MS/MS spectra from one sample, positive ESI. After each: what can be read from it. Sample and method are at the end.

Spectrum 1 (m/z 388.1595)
78.034,"4"  96.044,"2"
133.075,"3"  148.050,"88" [C7H6N3O+]
148.086,"19" [C8H10N3+]  149.053,"6"
176.081,"100" [C9H10N3O+]  177.085,"9"
253.109,"2"
Call: Tentatively 4'-hydroxytrazodone, O=c1n(CCCN2CCN(c3ccc(O)c(Cl)c3)CC2)nc2ccccn12 (C19H22ClN5O2, [M+H]+). Class: Diazinanes. Observed at 206 s.
Ranked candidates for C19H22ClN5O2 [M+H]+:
- 4'-hydroxytrazodone, O=c1n(CCCN2CCN(c3ccc(O)c(Cl)c3)CC2)nc2ccccn12, p=0.63
- O=c1n(CCC[N+]2([O-])CCN(c3cccc(Cl)c3)CC2)nc2ccccn12, p=0.04
- none of these, p=0.33

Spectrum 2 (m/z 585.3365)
107.085,"2"  121.101,"3"
213.166,"4"  227.143,"5" [C16H19O+]
245.155,"11" [C16H21O2+]  247.174,"3"
261.181,"3"  319.236,"4"
337.253,"6"  355.263,"100" [C24H35O2+]
356.267,"31"  357.270,"4"
373.274,"19" [C24H37O3+]  374.280,"4"
Call: Likely Cholic acid glucuronide, CC(CCC(=O)O)C1CCC2C3C(O)CC4CC(OC5OC(C(=O)O)C(O)C(O)C5O)CCC4(C)C3CC(O)C12C or a close isomer (C30H48O11, [M+H]+). Class: Steroids and steroid derivatives. Observed at 302 s.

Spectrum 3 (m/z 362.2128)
70.065,"18" [C4H8N+]  72.083,"10" [C4H10N+]
84.080,"4" [C5H10N+]  110.070,"3"
112.074,"4" [C6H10NO+]  116.070,"22" [C5H10NO2+]
120.080,"100" [C8H10N+]  121.085,"7"
136.075,"16" [C8H10NO+]  173.128,"4"
219.147,"4"  293.113,"4"
Call: Tentatively Phe-Val-Pro, CC(C)C(NC(=O)C(N)Cc1ccccc1)C(=O)N1CCCC1C(=O)O or a related isomer (C19H27N3O4, [M+H]+). Class: Carboxylic acids and derivatives. Observed at 195 s.
Ranked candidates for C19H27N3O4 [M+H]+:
- Phe-Val-Pro, CC(C)C(NC(=O)C(N)Cc1ccccc1)C(=O)N1CCCC1C(=O)O, p=0.53
- Val-Phe-Pro, CC(C)C(N)C(=O)NC(Cc1ccccc1)C(=O)N1CCCC1C(=O)O, p=0.03
- none of these, p=0.44

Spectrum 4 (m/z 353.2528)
143.085,"100" [C11H11+]  145.101,"66" [C11H13+]
155.085,"31" [C12H11+]  157.100,"63" [C12H13+]
169.102,"33" [C13H13+]  170.108,"34"
171.116,"40" [C13H15+]  183.115,"50" [C14H15+]
185.132,"59" [C14H17+]  196.124,"40"
197.131,"26" [C15H17+]  199.148,"30" [C15H19+]
209.133,"48" [C16H17+]  210.138,"28"
211.148,"27" [C16H19+]  225.164,"35" [C17H21+]
227.143,"31" [C16H19O+]  235.148,"66" [C18H19+]
253.160,"31" [C18H21O+]  271.167,"28" [C18H23O2+]
297.185,"49" [C20H25O2+]  317.227,"30" [C24H29+]
Call: Tentative composition C24H33O2+. Observed at 307 s.

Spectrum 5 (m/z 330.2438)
72.082,"100" [C4H10N+]  86.095,"32" [C5H12N+]
91.054,"29" [C7H7+]  119.049,"11" [C8H7O+]
121.026,"6"  123.914,"6"
130.066,"8" [C9H8N+]  136.074,"17"
171.151,"9"  173.128,"7"
176.984,"6"
Call: C21H32NO2+; most likely C21H31NO2 as [M+H]+. No structure assigned. Observed at 196 s.
Ranked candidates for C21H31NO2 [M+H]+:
- Bornaprine, CCN(CC)CCCOC(=O)C1(c2ccccc2)CC2CCC1C2, p=0.46
- none of these, p=0.54

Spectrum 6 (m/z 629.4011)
325.250,"24"  335.237,"24" [C24H31O+]
343.265,"13" [C23H35O2+]  353.250,"39" [C17H37O7+]
355.264,"13"  363.304,"13" [C22H39N2O2+]
371.256,"22" [C19H35N2O5+]  381.316,"57"
382.321,"19"  389.271,"11" [C24H37O4+]
399.327,"100" [C27H43O2+]  400.334,"28"
417.335,"47"  418.340,"13"
426.254,"25"  426.750,"12"
427.214,"13"  427.259,"13"
429.260,"24" [C21H37N2O7+]  445.228,"18"
463.235,"16"  481.252,"23"
Call: C32H57N2O10+; most likely C32H53NO10 as [M+NH4]+. No structure assigned. Class: Steroids and steroid derivatives. This scan alone may not settle the call. Observed at 308 s.

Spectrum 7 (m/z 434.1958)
72.080,"31" [C4H10N+]  112.038,"20" [C5H6NO2+]
112.113,"18" [C7H14N+]  127.086,"46" [C6H11N2O+]
128.090,"9"  159.058,"13" [C6H11N2OS+]
169.096,"100" [C8H13N2O2+]  183.112,"17" [C9H15N2O2+]
201.069,"77"  240.170,"23" [C12H22N3O2+]
257.193,"13"  266.095,"14"
272.144,"17" [C12H22N3O2S+]  274.153,"14"
289.170,"14" [C12H25N4O2S+]  291.186,"11" [C12H27N4O2S+]
306.130,"19"  323.155,"45"
374.169,"10" [C15H28N5O2S2+]  392.176,"28" [C15H30N5O3S2+]
416.180,"11" [C17H30N5O3S2+]  417.168,"10"
Call: C17H32N5O4S2+; most likely C17H31N5O4S2 as [M+H]+. No structure assigned. Class: Carboxylic acids and derivatives. Observed at 62 s.

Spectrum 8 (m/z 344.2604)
69.069,"5" [C5H9+]  84.046,"14" [C4H6NO+]
84.960,"6"  86.096,"100" [C5H12N+]
87.098,"9"  101.070,"6"
120.081,"4" [C8H10N+]  129.101,"6"
187.143,"11"  199.179,"14"
229.159,"5" [C16H21O+]
Call: Tentative composition C22H34NO2+. Observed at 205 s.

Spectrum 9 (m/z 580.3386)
108.998,"5"  148.004,"57"
526.298,"100"  527.297,"29"
529.296,"5"  544.306,"34"
545.306,"6" [C33H41N2O5+]  546.313,"5"
562.327,"17" [C33H44N3O5+]
Call: Tentative composition C33H46N3O6+. Another ion of the same compound would help confirm this. Observed at 316 s.

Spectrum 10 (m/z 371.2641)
93.070,"44" [C7H9+]  95.085,"36" [C7H11+]
107.085,"33" [C8H11+]  119.085,"30" [C9H11+]
131.085,"31" [C10H11+]  133.101,"44" [C10H13+]
143.085,"41" [C11H11+]  145.100,"51" [C11H13+]
147.117,"29" [C11H15+]  155.085,"31" [C12H11+]
157.101,"55" [C12H13+]  159.117,"47" [C12H15+]
169.100,"31" [C13H13+]  171.117,"43" [C13H15+]
183.116,"45" [C14H15+]  185.132,"36" [C14H17+]
197.132,"57" [C15H17+]  209.132,"36" [C16H17+]
211.147,"40" [C16H19+]  227.141,"35" [C16H19O+]
335.237,"67" [C24H31O+]  353.248,"100" [C24H33O2+]
Call: Tentative composition C24H35O3+. Observed at 309 s.
Ranked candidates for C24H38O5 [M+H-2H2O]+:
- 7-Ketodeoxycholic acid, CC(CCC(=O)O)C1CCC2C3C(=O)CC4CC(O)CCC4(C)C3CC(O)C12C, p=0.12
- none of these, p=0.88

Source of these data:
Organism: Homo sapiens
MS platform: maXis
Run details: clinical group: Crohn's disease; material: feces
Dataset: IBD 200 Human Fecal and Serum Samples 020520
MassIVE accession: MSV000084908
